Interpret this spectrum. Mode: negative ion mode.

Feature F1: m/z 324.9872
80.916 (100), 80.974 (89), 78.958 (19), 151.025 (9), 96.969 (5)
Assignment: Reads as inorganic or metal-containing ion. The spectrum may be mixed. RT 2.1 min. Collision energy 35.

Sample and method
Species: Homo sapiens
Instrument: Thermo Fusion Tribrid Orbitrap
Study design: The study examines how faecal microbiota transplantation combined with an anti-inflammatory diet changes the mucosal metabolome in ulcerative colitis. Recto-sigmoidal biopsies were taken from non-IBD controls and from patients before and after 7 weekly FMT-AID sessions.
Clinical group: non-IBD control
Treatment: none (non-IBD control)
Material: colon biopsy
Sample: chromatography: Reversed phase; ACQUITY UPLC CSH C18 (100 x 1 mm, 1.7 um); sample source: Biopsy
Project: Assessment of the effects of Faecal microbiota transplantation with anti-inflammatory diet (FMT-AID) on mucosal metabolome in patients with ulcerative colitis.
